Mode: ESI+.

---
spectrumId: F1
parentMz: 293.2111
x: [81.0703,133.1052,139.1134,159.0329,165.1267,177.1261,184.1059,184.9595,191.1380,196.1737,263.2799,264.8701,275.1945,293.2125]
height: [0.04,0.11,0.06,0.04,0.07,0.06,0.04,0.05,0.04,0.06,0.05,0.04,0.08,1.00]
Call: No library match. No formula scored well. Small ions: 81.0703 C6H9+. Elutes at 7.8 min.

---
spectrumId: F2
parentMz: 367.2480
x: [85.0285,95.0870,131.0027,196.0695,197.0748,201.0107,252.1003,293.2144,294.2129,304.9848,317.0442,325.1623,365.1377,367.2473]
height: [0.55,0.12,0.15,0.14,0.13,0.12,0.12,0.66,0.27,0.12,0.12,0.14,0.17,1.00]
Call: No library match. No formula scored well. Small ions: 85.0285 C4H5O2+. Elutes at 7.5 min.

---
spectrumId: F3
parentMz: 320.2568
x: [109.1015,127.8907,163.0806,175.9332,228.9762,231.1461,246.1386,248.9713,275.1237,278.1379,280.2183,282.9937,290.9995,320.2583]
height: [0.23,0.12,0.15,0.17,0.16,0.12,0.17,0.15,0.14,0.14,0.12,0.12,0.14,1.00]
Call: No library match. No formula scored well. Small ions: 109.1015 C8H13+. Elutes at 7.9 min.

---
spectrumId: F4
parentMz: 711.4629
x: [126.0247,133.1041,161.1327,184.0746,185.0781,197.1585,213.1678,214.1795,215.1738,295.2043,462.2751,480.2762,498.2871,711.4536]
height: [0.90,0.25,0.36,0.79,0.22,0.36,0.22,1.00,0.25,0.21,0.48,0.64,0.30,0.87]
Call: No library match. No formula scored well. Small ions: 161.1327 C12H17+. Elutes at 7.3 min.

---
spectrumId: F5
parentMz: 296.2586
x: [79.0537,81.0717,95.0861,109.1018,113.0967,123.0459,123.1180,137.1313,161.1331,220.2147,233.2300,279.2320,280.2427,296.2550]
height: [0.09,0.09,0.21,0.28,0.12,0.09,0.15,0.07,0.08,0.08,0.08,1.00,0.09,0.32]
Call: Composition C18H34NO2+; not identified further. Elutes at 8.2 min.

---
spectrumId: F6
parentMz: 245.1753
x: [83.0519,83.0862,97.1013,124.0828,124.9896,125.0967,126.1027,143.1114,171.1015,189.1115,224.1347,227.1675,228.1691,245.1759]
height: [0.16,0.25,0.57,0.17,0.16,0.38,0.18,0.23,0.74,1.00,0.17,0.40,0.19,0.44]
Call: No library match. No formula scored well. Small ions: 125.0967 C8H13O+, 97.1013 C7H13+, 83.0862 C6H11+. Elutes at 7.3 min.

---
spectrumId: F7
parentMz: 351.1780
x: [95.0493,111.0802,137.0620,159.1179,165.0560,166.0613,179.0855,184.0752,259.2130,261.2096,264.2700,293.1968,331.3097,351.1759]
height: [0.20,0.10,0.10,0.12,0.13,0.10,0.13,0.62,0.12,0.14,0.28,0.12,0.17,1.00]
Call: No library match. No formula scored well. Small ions: 159.1179 C12H15+, 95.0493 C6H7O+. Elutes at 7.9 min.

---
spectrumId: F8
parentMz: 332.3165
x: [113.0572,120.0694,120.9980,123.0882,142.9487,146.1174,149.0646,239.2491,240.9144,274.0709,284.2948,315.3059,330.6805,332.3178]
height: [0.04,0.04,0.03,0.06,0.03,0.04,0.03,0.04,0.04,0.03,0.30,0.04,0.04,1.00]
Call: Ion formula probably C19H42NO3+. A better scan would help confirm this. Elutes at 8.1 min.

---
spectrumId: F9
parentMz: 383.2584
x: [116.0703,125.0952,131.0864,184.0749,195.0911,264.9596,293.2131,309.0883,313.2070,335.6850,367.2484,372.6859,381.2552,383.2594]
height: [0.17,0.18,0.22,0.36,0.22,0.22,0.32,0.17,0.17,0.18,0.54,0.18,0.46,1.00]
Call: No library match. No formula scored well. Small ions: 131.0864 C10H11+. Elutes at 7.7 min.

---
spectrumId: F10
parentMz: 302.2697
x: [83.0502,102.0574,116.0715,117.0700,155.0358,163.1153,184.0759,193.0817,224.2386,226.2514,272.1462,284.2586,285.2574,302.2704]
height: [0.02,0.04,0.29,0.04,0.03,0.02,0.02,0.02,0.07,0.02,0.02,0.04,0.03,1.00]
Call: Ion formula probably C17H36NO3+. A better scan would help confirm this. Elutes at 7.3 min.
Peaks: 302.2704 = C17H36NO3+ (precursor) | 284.2586 = C17H34NO2+ (loss of H2O) | 224.2386 = C15H30N+ (loss of C2H6O3) | 117.0700 = C9H9+ | 116.0715 = C5H10NO2+ | 83.0502 = C5H7O+

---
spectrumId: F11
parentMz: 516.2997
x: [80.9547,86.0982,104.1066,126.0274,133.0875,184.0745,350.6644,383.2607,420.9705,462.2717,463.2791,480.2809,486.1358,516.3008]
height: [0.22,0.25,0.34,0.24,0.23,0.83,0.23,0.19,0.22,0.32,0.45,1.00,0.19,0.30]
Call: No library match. No formula scored well. Losses from the precursor: 2 H2O to 480.2809. Elutes at 7.9 min.

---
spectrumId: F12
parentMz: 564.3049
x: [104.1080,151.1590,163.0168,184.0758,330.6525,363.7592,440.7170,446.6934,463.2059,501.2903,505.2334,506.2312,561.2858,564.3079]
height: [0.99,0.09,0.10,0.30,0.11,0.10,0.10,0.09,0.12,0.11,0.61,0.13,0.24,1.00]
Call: Likely the lipid LPC 20:5 (C28H48NO7P, [M+Na]+). A better scan would help confirm this. Elutes at 7.8 min.
Peaks: 564.3079 = C28H48NNaO7P+ (precursor) | 506.2312 = C24H38NNaO7P+ (loss of C4H10) | 505.2334 = C25H39NaO7P+ (loss of C3H9N) | 184.0758 = C12H10NO+ | 104.1080 = C5H14NO+

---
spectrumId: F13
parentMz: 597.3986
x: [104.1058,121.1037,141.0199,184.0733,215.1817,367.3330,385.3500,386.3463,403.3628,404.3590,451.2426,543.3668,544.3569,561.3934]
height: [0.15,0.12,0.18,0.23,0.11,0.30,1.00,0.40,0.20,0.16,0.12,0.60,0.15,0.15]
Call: Ion formula probably C33H57O9+. The call may need more than this one scan. Elutes at 7.9 min.

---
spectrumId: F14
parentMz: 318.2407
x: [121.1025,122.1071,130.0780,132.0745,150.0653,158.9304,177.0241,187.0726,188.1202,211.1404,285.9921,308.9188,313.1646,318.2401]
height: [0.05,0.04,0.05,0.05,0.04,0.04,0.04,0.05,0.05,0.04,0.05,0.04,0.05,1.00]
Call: Ion formula probably C18H33NNaO2+. This ion alone may not settle the call. Elutes at 8.3 min.

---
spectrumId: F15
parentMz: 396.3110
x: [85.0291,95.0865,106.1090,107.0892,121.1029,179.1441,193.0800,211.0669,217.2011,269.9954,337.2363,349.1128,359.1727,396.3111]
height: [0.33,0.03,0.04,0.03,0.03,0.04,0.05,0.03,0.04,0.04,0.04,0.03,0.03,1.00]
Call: Ion formula probably C23H42NO4+. Class: Fatty Acyls. Elutes at 7.8 min.
Peaks: 396.3111 = C23H42NO4+ (precursor) | 179.1441 = C12H19O+ | 95.0865 = C7H11+ | 85.0291 = C4H5O2+

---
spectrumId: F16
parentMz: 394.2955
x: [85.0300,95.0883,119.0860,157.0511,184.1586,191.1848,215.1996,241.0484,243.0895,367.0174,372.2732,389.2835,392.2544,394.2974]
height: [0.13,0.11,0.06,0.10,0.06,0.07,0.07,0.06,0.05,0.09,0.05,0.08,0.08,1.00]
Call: Ion formula probably C23H40NO4+. A better scan would help confirm this. Elutes at 7.6 min.

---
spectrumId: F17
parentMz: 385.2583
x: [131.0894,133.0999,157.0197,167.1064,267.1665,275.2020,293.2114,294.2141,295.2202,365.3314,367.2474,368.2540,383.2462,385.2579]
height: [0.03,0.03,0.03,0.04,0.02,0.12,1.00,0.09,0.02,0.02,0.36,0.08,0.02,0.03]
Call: C21H37O6+; most likely C21H36O6 as [M+H]+. No structure assigned. Elutes at 7.6 min.
Peaks: 385.2579 = C21H37O6+ (precursor) | 293.2114 = C18H29O3+ (loss of C3H8O3) | 275.2020 = C18H27O2+

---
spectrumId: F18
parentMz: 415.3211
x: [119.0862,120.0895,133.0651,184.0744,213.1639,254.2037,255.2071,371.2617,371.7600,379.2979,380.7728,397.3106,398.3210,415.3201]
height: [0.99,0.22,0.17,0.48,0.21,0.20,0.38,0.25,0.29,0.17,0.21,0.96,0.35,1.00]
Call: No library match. No formula scored well. Small ions: 133.0651 C9H9O+, 119.0862 C9H11+. Elutes at 7.9 min.

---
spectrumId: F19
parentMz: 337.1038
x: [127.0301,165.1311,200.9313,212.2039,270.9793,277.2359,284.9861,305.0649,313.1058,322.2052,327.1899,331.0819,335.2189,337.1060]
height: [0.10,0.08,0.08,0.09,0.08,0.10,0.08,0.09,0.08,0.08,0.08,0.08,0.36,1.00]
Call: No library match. No formula scored well. Elutes at 7.7 min.

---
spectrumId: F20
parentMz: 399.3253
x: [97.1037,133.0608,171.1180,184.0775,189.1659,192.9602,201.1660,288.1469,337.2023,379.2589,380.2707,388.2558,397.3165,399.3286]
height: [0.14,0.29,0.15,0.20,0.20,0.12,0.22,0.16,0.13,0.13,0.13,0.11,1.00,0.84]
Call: Ion formula probably C27H43O2+. The call may need more than this one scan. Much of the strong signal is not assigned to this ion. Elutes at 7.8 min.

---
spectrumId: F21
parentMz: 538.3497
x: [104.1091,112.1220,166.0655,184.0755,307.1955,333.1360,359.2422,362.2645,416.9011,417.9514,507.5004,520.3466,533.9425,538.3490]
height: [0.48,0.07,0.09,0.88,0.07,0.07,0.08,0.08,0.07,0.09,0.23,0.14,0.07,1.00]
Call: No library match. No formula scored well. Elutes at 7.6 min.

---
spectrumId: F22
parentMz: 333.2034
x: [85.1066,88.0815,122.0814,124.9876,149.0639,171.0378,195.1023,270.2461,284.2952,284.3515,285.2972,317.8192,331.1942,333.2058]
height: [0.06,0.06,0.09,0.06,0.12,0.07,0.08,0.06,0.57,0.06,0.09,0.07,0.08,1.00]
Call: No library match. No formula scored well. Small ions: 122.0814 C4H12NO3+. Elutes at 8.0 min.

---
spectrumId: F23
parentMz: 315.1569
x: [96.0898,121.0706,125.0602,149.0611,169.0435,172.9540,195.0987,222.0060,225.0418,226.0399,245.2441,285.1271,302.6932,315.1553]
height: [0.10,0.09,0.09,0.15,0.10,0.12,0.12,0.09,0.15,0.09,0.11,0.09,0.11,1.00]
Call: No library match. No formula scored well. Small ions: 125.0602 C7H9O2+. Elutes at 7.8 min.

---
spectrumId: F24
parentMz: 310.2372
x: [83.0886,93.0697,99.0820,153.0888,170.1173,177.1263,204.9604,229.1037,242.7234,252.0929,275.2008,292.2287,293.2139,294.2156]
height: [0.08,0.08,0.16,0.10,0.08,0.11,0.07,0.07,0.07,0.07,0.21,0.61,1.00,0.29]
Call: C18H32NO3+; most likely C18H31NO3 as [M+H]+. No structure assigned. Elutes at 7.3 min.

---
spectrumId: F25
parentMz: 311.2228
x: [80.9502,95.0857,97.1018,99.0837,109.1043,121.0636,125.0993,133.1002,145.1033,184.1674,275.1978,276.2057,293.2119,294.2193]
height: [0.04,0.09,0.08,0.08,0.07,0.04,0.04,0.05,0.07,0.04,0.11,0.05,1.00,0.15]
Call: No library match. No formula scored well. Small ions: 97.1018 C7H13+, 95.0857 C7H11+. Elutes at 8.0 min.

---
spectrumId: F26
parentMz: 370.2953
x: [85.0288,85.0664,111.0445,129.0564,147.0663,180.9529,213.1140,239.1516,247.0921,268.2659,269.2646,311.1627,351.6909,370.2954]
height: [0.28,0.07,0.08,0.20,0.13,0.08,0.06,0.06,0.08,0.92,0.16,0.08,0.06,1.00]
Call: Ion formula probably C21H40NO4+. Elutes at 7.5 min.

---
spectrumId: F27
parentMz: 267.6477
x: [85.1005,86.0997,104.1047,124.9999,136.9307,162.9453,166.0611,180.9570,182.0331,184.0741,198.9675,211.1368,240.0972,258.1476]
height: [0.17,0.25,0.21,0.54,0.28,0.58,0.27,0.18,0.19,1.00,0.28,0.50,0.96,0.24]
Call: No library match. No formula scored well. Elutes at 8.2 min.

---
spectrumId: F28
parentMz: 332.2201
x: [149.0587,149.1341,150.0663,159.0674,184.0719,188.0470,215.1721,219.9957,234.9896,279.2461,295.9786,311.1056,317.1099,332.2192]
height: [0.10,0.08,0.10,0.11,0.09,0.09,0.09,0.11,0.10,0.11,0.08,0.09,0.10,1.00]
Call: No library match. No formula scored well. Small ions: 159.0674 C8H7N4+. Elutes at 7.3 min.

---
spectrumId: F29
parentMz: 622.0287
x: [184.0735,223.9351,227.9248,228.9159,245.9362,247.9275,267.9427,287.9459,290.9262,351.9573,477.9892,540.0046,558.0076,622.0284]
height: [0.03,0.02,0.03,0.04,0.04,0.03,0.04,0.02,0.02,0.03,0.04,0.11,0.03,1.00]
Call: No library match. No formula scored well. Elutes at 8.1 min.

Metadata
Source: Mus musculus
Acquired on: maXis 4G
Setting: germ-free
Dose: undiluted
Material: portal vein blood plasma
Extract: methanol
Study: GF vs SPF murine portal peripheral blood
Tags: blood, mouse, bile acids, portal, peripheral, SPF
Repository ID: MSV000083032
